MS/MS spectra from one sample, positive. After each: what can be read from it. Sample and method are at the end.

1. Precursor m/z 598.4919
89.0602 100
133.0859 58
177.1120 20
85.1017 18 C6H13+
81.0704 11 C6H9+
425.3404 9
95.0859 9 C7H11+
371.2269 9 C16H35O9+
193.1222 8 C12H17O2+
97.1015 8 C7H13+
99.0444 8 C5H7O2+
581.4639 8 C31H65O9+
95.0495 8 C6H7O+
107.0857 7 C8H11+
Call: Best ion formula, uncertain: C31H68NO9+. A better scan would help confirm this. (p = 0.61). Observed at 5.9 min.
Structure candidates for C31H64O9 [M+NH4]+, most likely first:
CCCCCCCCCCCCCCCOCCOCCOCCOCCOCCOCCOCCOCCO (0.21)
something else (0.79)

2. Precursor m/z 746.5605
89.0602 100 C4H9O2+
133.0860 70
95.0860 24 C7H11+
85.1017 23 C6H13+
177.1125 22 C8H17O4+
109.1014 20 C8H13+
93.0713 17
87.0446 16 C4H7O2+
107.0859 15 C8H11+
117.0912 15 C6H13O2+
81.0706 15 C6H9+
125.0962 15
121.1014 14
746.5549 11 precursor
Call: Best ion formula, uncertain: C37H80NO13+. (p = 0.58). Observed at 5.8 min.
Structure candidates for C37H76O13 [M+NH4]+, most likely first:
CCCCCCCCCCCCCOCCOCCOCCOCCOCCOCCOCCOCCOCCOCCOCCOCCO (0.20)
something else (0.80)

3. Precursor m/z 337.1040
337.1042 100 precursor
95.0859 27 C7H11+
97.1015 25 C7H13+
83.0860 23 C6H11+
81.0704 20 C6H9+
109.1014 17 C8H13+
321.3147 15
135.1168 14 C10H15+
121.1014 14
123.1169 11
111.1171 11
107.0859 10 C8H11+
149.1324 10
303.3040 10
Call: Likely Diethylene glycol dibenzoate, O=C(OCCOCCOC(=O)c1ccccc1)c1ccccc1 (C18H18O5, [M+Na]+). Another ion of the same compound would help confirm this. (p = 0.76). Observed at 5.8 min.

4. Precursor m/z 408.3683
89.0602 100
195.1226 47 C8H19O5+
133.0860 46
391.3416 35 C22H47O5+
85.1017 18 C6H13+
177.1121 11
392.3458 10
107.0705 8 C4H11O3+
151.0965 7 C6H15O4+
196.1260 5
90.0635 5
103.0757 5 C5H11O2+
408.3622 4
97.1016 4 C7H13+
Call: [M+NH4]+ of C22H46O5; a weak lead is 2-[2-[2-(2-tetradecoxyethoxy)ethoxy]ethoxy]ethanol, CCCCCCCCCCCCCCOCCOCCOCCOCCO or something close to it. Likely class: Organooxygen compounds. (p = 0.69). Observed at 5.8 min.
Structure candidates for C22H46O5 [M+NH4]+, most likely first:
2-[2-[2-(2-tetradecoxyethoxy)ethoxy]ethoxy]ethanol, CCCCCCCCCCCCCCOCCOCCOCCOCCO (0.69)
something else (0.31)

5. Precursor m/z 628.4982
89.0602 100 C4H9O2+
95.0859 72 C7H11+
81.0705 71 C6H9+
85.0765 68
111.0806 68 C7H11O+
133.0860 65
149.0960 59
107.0858 57 C8H11+
109.1014 56 C8H13+
93.0703 49 C7H9+
95.0497 49 C6H7O+
151.1116 48 C10H15O+
121.1012 47
109.0651 46 C7H9O+
Call: Likely formula C32H66O10 ([M+NH4]+, ion C32H70NO10+). Likely class: Organooxygen compounds. A better scan would help confirm this. (p = 0.86). Observed at 5.8 min.
Structure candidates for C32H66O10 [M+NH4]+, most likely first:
CCCCCCCCCCCCCCOCCOCCOCCOCCOCCOCCOCCOCCOCCO (0.40)
something else (0.60)

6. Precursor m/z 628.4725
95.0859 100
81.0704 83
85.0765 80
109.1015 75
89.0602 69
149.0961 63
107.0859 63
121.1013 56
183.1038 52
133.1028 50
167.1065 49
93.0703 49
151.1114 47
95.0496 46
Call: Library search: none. Formula: undetermined. By mass alone: 109.1015 C8H13+, 107.0859 C8H11+, 95.0859 C7H11+, 95.0496 C6H7O+, 93.0703 C7H9+, 89.0602 C4H9O2+, 85.0765 C4H9N2+, 81.0704 C6H9+. Possible markers: 89.0602 (polyethylene glycol unit). Observed at 5.9 min.

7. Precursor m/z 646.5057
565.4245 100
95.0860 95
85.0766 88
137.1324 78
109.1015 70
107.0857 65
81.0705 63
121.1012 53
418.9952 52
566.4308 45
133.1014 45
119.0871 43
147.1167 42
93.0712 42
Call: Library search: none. Formula: undetermined. By mass alone: 147.1167 C11H15+, 137.1324 C10H17+, 109.1015 C8H13+, 107.0857 C8H11+, 95.0860 C7H11+, 85.0766 C4H9N2+, 81.0705 C6H9+. Observed at 6.0 min.

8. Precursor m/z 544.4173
81.0704 100 C6H9+
209.1170 98 C12H17O3+
95.0495 88 C6H7O+
207.1044 80 C15H13N+•
95.0859 75 C7H11+
109.0650 71 C7H9O+
99.0445 58 C5H7O2+
109.1015 56 C8H13+
167.1066 51 C10H15O2+
97.0653 49 C6H9O+
111.0808 47 C7H11O+
107.0857 47 C8H11+
93.0704 46 C7H9+
183.1015 45 C10H15O3+
Call: Best ion formula, uncertain: C30H58NO7+. A better scan would help confirm this. (p = 0.87). Observed at 5.9 min.

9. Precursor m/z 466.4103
89.0602 100
133.0859 62
239.1486 32 C10H23O6+
449.3841 21 C25H53O6+
85.1017 20 C6H13+
180.9895 15
95.0860 13 C7H11+
177.1122 12
81.0705 10 C6H9+
450.3889 7
97.1015 7 C7H13+
109.1016 6 C8H13+
90.0634 5
447.3465 5
Call: [M+NH4]+ of C25H52O6; a weak lead is CCCCCCCCCCCCCCCOCCOCCOCCOCCOCCO or something close to it. Likely class: Organooxygen compounds. (p = 0.51). Observed at 5.9 min.
Structure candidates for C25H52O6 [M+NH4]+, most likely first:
CCCCCCCCCCCCCCCOCCOCCOCCOCCOCCO (0.51)
something else (0.49)

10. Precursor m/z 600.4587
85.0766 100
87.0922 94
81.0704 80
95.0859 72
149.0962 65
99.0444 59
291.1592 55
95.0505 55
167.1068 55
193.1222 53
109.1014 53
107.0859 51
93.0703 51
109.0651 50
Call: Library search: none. Formula candidates: C32H62N3O7+ 0.21. By mass alone: 109.1014 C8H13+, 109.0651 C7H9O+, 107.0859 C8H11+, 99.0444 C5H7O2+, 95.0859 C7H11+, 93.0703 C7H9+, 87.0922 C4H11N2+, 85.0766 C4H9N2+, 81.0704 C6H9+. Observed at 5.9 min.

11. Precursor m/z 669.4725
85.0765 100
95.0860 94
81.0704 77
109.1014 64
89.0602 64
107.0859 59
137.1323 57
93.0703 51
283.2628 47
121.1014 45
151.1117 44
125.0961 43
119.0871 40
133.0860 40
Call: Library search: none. Formula: undetermined. By mass alone: 151.1117 C10H15O+, 137.1323 C10H17+, 109.1014 C8H13+, 107.0859 C8H11+, 95.0860 C7H11+, 93.0703 C7H9+, 89.0602 C4H9O2+, 85.0765 C4H9N2+, 81.0704 C6H9+. Possible markers: 89.0602 (polyethylene glycol unit). Observed at 5.9 min.

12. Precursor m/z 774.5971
89.0602 100 C4H9O2+
133.0860 56
87.0922 37
85.0765 22
177.1143 18 C11H15NO+•
85.1017 18 C6H13+
95.0859 17 C7H11+
107.0858 16 C8H11+
81.0704 12 C6H9+
97.1015 12 C7H13+
109.1014 12 C8H13+
125.0963 11
109.0652 10 C7H9O+
87.0447 10 C4H7O2+
Call: Best ion formula, uncertain: C39H84NO13+. A better scan would help confirm this. (p = 0.70). Observed at 5.8 min.

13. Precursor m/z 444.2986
89.0602 100 C4H9O2+
151.0964 88 C6H15O4+
347.3153 69 C20H43O4+
427.3571 48
133.0860 32
348.3187 20
85.1017 20 C6H13+
191.1066 18 C12H15O2+
95.0860 17 C7H11+
409.3460 16
107.0858 14 C8H11+
81.0704 13 C6H9+
287.2000 12
109.1014 11 C8H13+
Call: [M+NH4]+ of C20H42O7S; a weak lead is 2-[2-(2-tetradecoxyethoxy)ethoxy]ethyl hydrogen sulfate, CCCCCCCCCCCCCCOCCOCCOCCOS(=O)(=O)O or something close to it. (p = 0.57). Observed at 6.0 min.
Structure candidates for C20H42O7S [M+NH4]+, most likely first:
2-[2-(2-tetradecoxyethoxy)ethoxy]ethyl hydrogen sulfate, CCCCCCCCCCCCCCOCCOCCOCCOS(=O)(=O)O (0.57)
something else (0.43)

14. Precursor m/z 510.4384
89.0602 100
133.0860 60
203.1794 56 C15H23+
95.0860 48 C7H11+
175.1479 43 C13H19+
109.1014 37 C8H13+
81.0705 35 C6H9+
201.1636 35 C15H21+
133.1028 35
187.1480 34 C14H19+
119.0856 31 C9H11+
147.1166 31 C11H15+
121.1014 30
107.0859 29 C8H11+
Call: Best ion formula, uncertain: C27H60NO7+. A better scan would help confirm this. (p = 0.79). Observed at 5.9 min.

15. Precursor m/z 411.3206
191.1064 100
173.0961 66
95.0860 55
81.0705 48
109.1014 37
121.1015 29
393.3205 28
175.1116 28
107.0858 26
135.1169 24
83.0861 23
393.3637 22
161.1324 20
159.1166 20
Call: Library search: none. Formula candidates: C23H43N2O4+ 0.46. By mass alone: 161.1324 C12H17+, 159.1166 C12H15+, 135.1169 C10H15+, 109.1014 C8H13+, 107.0858 C8H11+, 95.0860 C7H11+, 83.0861 C6H11+, 81.0705 C6H9+. Observed at 6.0 min.

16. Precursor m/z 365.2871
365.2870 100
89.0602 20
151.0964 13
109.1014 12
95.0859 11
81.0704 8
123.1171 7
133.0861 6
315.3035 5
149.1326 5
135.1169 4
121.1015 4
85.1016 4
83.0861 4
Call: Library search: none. Formula: undetermined. By mass alone: 149.1326 C11H17+, 135.1169 C10H15+, 123.1171 C9H15+, 109.1014 C8H13+, 95.0859 C7H11+, 89.0602 C4H9O2+, 85.1016 C6H13+, 83.0861 C6H11+, 81.0704 C6H9+. Possible markers: 89.0602 (polyethylene glycol unit). Observed at 6.0 min.

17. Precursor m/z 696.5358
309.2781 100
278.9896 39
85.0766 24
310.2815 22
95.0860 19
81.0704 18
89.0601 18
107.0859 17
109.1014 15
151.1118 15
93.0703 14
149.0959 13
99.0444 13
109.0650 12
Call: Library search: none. Formula: undetermined. By mass alone: 151.1118 C10H15O+, 109.1014 C8H13+, 109.0650 C7H9O+, 107.0859 C8H11+, 99.0444 C5H7O2+, 95.0860 C7H11+, 93.0703 C7H9+, 89.0601 C4H9O2+, 85.0766 C4H9N2+, 81.0704 C6H9+. Possible markers: 89.0601 (polyethylene glycol unit). Observed at 5.9 min.

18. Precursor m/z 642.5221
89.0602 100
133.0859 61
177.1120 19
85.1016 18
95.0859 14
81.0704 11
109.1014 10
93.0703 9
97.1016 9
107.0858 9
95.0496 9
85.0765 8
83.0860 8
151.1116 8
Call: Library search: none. Formula: undetermined. By mass alone: 109.1014 C8H13+, 107.0858 C8H11+, 97.1016 C7H13+, 95.0859 C7H11+, 95.0496 C6H7O+, 93.0703 C7H9+, 89.0602 C4H9O2+, 85.1016 C6H13+, 85.0765 C4H9N2+, 83.0860 C6H11+, 81.0704 C6H9+. Possible markers: 89.0602 (polyethylene glycol unit). Observed at 5.9 min.

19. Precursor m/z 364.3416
89.0602 100
151.0964 78 C6H15O4+
133.0860 27
85.1017 17 C6H13+
347.3159 15 C20H43O4+
107.0706 6 C4H11O3+
348.3204 5
152.0997 5
90.0635 5
83.0860 5 C6H11+
95.0858 4 C7H11+
97.1016 4 C7H13+
81.0704 4
109.1014 3
Call: [M+NH4]+ of C20H42O4; a weak lead is 2-[2-(2-tetradecoxyethoxy)ethoxy]ethanol, CCCCCCCCCCCCCCOCCOCCOCCO or something close to it. Likely class: Organooxygen compounds. (p = 0.60). Observed at 5.8 min.
Structure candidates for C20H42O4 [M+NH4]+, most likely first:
2-[2-(2-tetradecoxyethoxy)ethoxy]ethanol, CCCCCCCCCCCCCCOCCOCCOCCO (0.60)
something else (0.40)

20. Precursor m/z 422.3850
89.0602 100
180.9895 75
133.0859 45
195.1226 44 C8H19O5+
405.3574 28 C23H49O5+
85.1017 18 C6H13+
162.9789 16
152.9946 15
237.0520 12
95.0859 10 C7H11+
177.1120 10
406.3624 9
109.1014 8 C8H13+
107.0705 7 C4H11O3+
Call: [M+NH4]+ of C23H48O5; a weak lead is 2-[2-[2-(2-pentadecoxyethoxy)ethoxy]ethoxy]ethanol, CCCCCCCCCCCCCCCOCCOCCOCCOCCO or something close to it. (p = 0.50). Observed at 5.9 min.
Structure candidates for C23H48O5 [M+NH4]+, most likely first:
2-[2-[2-(2-pentadecoxyethoxy)ethoxy]ethoxy]ethanol, CCCCCCCCCCCCCCCOCCOCCOCCOCCO (0.42)
something else (0.58)

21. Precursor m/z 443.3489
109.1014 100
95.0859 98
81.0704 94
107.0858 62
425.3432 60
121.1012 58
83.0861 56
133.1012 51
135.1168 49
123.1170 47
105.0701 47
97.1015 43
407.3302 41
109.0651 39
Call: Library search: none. Formula candidates: C24H47N2O5+ 0.13. By mass alone: 135.1168 C10H15+, 123.1170 C9H15+, 109.1014 C8H13+, 109.0651 C7H9O+, 107.0858 C8H11+, 105.0701 C8H9+, 97.1015 C7H13+, 95.0859 C7H11+, 83.0861 C6H11+, 81.0704 C6H9+. Observed at 5.8 min.

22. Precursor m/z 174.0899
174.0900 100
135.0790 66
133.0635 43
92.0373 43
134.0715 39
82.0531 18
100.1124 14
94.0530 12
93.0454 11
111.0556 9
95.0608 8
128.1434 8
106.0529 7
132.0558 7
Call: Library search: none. Formula: undetermined. By mass alone: 134.0715 C7H8N3+, 132.0558 C7H6N3+, 95.0608 C5H7N2+. Observed at 6.0 min.

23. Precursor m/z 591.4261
411.3618 100 C29H47O+
412.3651 38
81.0704 16 C6H9+
95.0859 7 C7H11+
429.3728 5 C29H49O2+
109.1014 5 C8H13+
107.0858 4 C8H11+
413.3691 4
93.0703 4
157.1011 4
121.1013 3
159.1168 3
133.1012 3
119.0856 3
Call: [M+H]+ of C35H58O7; a weak lead is CCC(CCC(C)C1CCC2C3C(=O)C=C4CC(OC5OC(CO)C(O)C(O)C5O)CCC4(C)C3CCC12C)C(C)C or something close to it. Likely class: Steroids and steroid derivatives. (p = 0.65). Observed at 5.8 min.
Structure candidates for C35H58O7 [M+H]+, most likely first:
CCC(CCC(C)C1CCC2C3C(=O)C=C4CC(OC5OC(CO)C(O)C(O)C5O)CCC4(C)C3CCC12C)C(C)C (0.65)
something else (0.35)

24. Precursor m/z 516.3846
313.2732 100 C19H37O3+
227.1275 98 C12H19O4+
245.1379 74 C12H21O5+
483.3675 70
207.1013 50 C12H15O3+
189.1118 47 C9H17O4+
481.3507 45
95.0859 43 C7H11+
81.0704 43 C6H9+
125.0961 42
97.1015 35 C7H13+
123.0805 34
225.1118 32 C12H17O4+
83.0860 27 C6H11+
Call: Best ion formula, uncertain: C26H55NNaO7+. Another ion of the same compound would help confirm this. (p = 0.63). Observed at 5.8 min.

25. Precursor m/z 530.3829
191.1792 100 C14H23+
453.3362 84 C30H45O3+
95.0860 57 C7H11+
203.1429 49 C14H19O+
109.1014 43 C8H13+
121.1013 42
81.0704 39 C6H9+
107.0859 38 C8H11+
435.3253 36 C30H43O2+
185.1323 35 C14H17+
454.3398 33
263.1631 31 C16H23O3+
135.1167 31 C10H15+
161.1323 31 C12H17+
Call: Best ion formula, uncertain: C32H52NO5+. (p = 0.56). Observed at 5.8 min.

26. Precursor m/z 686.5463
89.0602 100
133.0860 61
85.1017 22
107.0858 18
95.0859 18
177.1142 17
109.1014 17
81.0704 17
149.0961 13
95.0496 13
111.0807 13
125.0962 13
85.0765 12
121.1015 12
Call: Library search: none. Formula: undetermined. By mass alone: 111.0807 C7H11O+, 109.1014 C8H13+, 107.0858 C8H11+, 95.0859 C7H11+, 95.0496 C6H7O+, 89.0602 C4H9O2+, 85.1017 C6H13+, 85.0765 C4H9N2+, 81.0704 C6H9+. Possible markers: 89.0602 (polyethylene glycol unit). Observed at 5.9 min.

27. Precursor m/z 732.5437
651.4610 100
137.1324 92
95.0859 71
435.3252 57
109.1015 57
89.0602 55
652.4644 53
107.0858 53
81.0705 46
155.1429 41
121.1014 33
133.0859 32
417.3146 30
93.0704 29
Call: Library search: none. Formula: undetermined. By mass alone: 137.1324 C10H17+, 109.1015 C8H13+, 107.0858 C8H11+, 95.0859 C7H11+, 93.0704 C7H9+, 89.0602 C4H9O2+, 81.0705 C6H9+. Possible markers: 89.0602 (polyethylene glycol unit). Observed at 5.8 min.

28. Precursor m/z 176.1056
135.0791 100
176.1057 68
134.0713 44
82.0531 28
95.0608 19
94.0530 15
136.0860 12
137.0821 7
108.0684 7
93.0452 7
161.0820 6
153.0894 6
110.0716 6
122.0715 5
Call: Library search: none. Formula: undetermined. By mass alone: 134.0713 C7H8N3+, 122.0715 C6H8N3+. Observed at 5.9 min.

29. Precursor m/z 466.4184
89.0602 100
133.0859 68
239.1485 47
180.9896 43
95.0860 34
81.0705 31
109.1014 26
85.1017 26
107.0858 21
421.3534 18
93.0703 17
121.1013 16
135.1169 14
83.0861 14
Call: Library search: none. Formula: undetermined. By mass alone: 135.1169 C10H15+, 109.1014 C8H13+, 107.0858 C8H11+, 95.0860 C7H11+, 93.0703 C7H9+, 89.0602 C4H9O2+, 85.1017 C6H13+, 83.0861 C6H11+, 81.0705 C6H9+. Possible markers: 89.0602 (polyethylene glycol unit). Observed at 5.8 min.

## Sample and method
Listed for the study as a whole: Homo sapiens, environmental samples
Instrument: Orbitrap (Q-Exactive)
Preparation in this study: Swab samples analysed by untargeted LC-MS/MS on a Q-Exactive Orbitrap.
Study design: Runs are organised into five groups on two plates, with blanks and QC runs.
Material: swab
